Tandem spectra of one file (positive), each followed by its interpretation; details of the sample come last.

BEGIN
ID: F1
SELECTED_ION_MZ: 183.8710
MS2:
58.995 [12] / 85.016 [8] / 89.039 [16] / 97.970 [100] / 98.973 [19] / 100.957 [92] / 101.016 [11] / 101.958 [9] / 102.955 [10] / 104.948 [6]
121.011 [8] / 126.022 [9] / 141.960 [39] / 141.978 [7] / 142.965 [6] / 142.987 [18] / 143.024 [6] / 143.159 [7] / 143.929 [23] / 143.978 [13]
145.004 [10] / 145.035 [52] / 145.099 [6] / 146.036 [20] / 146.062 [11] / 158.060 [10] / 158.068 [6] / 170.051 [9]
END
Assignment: Reads as inorganic or metal-containing ion. This scan alone may not settle the call. Confidence 0.78. Eluted at 3.2 min.

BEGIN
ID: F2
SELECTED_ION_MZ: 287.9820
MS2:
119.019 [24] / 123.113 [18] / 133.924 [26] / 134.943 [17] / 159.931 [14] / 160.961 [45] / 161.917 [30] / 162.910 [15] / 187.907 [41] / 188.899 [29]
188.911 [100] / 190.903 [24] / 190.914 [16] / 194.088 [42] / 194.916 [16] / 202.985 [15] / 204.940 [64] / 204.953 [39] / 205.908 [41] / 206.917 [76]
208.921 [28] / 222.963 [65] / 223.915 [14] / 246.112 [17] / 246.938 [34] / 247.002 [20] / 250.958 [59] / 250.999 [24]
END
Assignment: Reads as inorganic or metal-containing ion. Confidence 0.65. Eluted at 3.1 min.

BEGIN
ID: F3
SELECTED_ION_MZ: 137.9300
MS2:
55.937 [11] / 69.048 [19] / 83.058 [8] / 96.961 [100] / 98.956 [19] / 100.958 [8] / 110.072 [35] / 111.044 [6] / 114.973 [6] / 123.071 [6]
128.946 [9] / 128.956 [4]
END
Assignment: Reads as inorganic or metal-containing ion. Confidence 0.80. Eluted at 3.1 min.

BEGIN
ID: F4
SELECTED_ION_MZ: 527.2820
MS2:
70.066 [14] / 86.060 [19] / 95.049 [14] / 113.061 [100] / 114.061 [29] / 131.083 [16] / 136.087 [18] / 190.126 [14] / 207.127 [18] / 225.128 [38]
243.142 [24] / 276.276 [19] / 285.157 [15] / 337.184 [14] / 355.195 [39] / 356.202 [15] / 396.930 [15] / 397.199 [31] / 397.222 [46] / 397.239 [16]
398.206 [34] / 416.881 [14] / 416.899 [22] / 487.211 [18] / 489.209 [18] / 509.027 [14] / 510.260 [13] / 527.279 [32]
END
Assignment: By mass alone: 136.087 C7H10N3+, 95.049 C6H7O+, 86.060 C4H8NO+. Eluted at 3.2 min.

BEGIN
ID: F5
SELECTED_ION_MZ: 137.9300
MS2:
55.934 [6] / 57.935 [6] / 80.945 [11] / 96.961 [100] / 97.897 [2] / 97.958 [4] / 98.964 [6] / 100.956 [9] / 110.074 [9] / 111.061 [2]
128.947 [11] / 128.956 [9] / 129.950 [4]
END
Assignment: Reads as inorganic or metal-containing ion. Confidence 0.80. Eluted at 3.1 min.

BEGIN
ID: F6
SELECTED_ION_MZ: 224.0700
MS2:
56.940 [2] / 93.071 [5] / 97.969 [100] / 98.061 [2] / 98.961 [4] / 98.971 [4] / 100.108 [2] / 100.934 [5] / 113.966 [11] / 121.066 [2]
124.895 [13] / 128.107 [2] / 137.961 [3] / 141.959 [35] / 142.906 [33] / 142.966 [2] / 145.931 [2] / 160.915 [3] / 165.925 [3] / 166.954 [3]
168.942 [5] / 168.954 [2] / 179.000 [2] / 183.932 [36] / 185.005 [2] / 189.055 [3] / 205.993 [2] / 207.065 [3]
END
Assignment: Reads as inorganic or metal-containing ion. Confidence 0.80. Eluted at 2.9 min.

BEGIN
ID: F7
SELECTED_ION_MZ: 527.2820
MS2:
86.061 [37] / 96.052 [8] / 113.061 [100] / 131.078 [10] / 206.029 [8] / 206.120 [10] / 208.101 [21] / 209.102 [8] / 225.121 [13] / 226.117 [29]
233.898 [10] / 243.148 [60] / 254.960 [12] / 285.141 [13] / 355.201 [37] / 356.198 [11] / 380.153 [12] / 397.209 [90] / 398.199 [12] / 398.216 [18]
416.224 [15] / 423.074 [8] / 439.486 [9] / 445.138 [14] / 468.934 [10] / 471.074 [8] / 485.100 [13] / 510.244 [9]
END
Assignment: By mass alone: 86.061 C4H8NO+. Eluted at 3.2 min.

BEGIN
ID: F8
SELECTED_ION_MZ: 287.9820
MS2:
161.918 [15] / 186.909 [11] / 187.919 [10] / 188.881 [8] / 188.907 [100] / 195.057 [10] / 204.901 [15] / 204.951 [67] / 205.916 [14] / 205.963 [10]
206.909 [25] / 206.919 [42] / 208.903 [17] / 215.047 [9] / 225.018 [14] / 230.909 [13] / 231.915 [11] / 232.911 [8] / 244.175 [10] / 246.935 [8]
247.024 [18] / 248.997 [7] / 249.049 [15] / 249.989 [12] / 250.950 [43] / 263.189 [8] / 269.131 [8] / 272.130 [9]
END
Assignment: Reads as inorganic or metal-containing ion. Confidence 0.65. Eluted at 3.1 min.

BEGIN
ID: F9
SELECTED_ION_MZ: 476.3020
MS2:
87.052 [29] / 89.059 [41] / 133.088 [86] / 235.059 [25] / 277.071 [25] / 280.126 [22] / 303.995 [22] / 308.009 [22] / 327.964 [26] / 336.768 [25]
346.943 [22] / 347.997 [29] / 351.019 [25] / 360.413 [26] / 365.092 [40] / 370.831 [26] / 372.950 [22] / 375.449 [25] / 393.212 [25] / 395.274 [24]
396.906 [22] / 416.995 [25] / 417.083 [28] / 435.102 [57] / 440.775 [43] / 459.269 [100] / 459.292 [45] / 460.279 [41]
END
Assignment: Ion formula probably C27H42NO6+. Some main peaks are unassigned, so the spectrum may be mixed. Eluted at 3.2 min.

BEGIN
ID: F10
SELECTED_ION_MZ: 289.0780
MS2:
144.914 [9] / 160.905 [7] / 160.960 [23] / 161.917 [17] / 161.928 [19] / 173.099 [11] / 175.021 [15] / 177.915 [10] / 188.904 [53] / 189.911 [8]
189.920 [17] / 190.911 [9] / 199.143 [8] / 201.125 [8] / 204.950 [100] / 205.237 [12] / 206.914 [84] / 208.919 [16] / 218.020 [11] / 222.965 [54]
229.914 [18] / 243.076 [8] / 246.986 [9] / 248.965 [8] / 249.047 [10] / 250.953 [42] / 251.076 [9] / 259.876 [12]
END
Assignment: Reads as inorganic or metal-containing ion. Confidence 0.80. Eluted at 3.0 min.

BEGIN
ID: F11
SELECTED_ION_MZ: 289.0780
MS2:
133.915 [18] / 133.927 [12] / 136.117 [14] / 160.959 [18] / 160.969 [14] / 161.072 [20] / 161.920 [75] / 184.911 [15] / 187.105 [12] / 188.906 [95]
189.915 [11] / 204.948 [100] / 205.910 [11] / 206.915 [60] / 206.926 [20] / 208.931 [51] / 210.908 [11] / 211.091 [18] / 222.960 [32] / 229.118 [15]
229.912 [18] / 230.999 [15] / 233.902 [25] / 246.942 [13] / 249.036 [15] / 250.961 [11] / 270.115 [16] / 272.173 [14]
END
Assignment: Reads as inorganic or metal-containing ion. This scan alone may not settle the call. Confidence 0.78. Eluted at 3.0 min.

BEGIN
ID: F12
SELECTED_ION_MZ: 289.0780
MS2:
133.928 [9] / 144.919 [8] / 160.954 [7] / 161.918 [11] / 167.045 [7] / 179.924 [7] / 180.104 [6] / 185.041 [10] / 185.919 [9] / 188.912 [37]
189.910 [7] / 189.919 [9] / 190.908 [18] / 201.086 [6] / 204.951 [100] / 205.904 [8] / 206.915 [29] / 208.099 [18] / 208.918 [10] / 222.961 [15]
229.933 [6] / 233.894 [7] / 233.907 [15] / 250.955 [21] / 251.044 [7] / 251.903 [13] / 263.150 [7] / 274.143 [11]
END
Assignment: Reads as inorganic or metal-containing ion. This scan alone may not settle the call. Confidence 0.78. Eluted at 3.0 min.

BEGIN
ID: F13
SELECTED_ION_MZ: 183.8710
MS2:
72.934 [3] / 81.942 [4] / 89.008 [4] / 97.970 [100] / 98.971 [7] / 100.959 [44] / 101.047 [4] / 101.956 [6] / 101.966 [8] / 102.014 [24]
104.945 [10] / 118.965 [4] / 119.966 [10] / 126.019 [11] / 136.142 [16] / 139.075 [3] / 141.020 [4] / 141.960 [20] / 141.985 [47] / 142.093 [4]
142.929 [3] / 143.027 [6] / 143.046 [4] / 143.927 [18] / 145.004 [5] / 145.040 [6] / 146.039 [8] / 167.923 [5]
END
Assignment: Reads as inorganic or metal-containing ion. This scan alone may not settle the call. Confidence 0.78. Eluted at 3.2 min.

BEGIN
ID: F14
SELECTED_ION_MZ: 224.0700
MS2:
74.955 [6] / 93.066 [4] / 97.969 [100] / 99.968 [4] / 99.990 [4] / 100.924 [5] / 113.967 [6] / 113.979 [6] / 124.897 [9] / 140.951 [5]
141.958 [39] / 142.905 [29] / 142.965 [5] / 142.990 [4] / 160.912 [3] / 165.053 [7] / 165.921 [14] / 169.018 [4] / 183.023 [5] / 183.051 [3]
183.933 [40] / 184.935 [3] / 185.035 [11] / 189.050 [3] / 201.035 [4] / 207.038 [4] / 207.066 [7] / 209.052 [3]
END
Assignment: Reads as inorganic or metal-containing ion. Confidence 0.80. Eluted at 2.9 min.

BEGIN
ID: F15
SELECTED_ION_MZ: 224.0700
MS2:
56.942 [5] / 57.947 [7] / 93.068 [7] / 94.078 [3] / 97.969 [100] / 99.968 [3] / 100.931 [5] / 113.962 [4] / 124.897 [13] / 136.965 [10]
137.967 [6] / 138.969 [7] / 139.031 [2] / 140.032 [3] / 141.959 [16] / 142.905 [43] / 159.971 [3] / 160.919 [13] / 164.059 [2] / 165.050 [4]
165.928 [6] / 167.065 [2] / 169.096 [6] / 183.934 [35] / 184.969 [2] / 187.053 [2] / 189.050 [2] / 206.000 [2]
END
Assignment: Reads as inorganic or metal-containing ion. Confidence 0.80. Eluted at 2.9 min.

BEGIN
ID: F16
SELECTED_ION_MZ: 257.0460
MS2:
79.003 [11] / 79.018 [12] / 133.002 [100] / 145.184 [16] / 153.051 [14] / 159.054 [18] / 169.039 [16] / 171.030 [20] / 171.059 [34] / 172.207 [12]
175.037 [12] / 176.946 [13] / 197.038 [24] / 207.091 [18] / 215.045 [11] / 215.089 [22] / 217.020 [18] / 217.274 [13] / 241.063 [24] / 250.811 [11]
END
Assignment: By mass alone: 79.018 C5H3O+. Eluted at 3.0 min.

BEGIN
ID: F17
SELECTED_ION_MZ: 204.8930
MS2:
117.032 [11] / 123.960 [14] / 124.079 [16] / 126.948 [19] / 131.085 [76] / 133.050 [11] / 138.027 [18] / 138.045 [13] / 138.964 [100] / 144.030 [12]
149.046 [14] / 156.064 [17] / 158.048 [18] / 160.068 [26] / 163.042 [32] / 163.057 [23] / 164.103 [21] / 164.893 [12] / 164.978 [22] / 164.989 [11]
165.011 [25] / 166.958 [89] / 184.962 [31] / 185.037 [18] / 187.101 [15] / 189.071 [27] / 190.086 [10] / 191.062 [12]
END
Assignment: No confident match or formula. Eluted at 3.2 min.

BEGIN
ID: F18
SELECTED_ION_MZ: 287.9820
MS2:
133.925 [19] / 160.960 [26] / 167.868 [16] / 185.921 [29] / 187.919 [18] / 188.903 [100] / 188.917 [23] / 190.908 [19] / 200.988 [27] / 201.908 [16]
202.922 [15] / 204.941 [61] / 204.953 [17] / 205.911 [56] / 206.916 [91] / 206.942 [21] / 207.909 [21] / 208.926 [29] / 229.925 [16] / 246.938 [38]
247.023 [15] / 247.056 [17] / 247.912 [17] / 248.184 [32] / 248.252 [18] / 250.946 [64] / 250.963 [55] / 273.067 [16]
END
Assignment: Reads as inorganic or metal-containing ion. Confidence 0.65. Eluted at 3.1 min.

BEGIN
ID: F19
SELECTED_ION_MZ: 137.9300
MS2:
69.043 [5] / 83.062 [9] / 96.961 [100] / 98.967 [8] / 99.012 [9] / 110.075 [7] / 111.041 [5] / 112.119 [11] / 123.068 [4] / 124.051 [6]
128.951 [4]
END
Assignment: Reads as inorganic or metal-containing ion. Confidence 0.80. Eluted at 3.1 min.

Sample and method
Instrument: Xevo TQ MS
Run type: blank
Data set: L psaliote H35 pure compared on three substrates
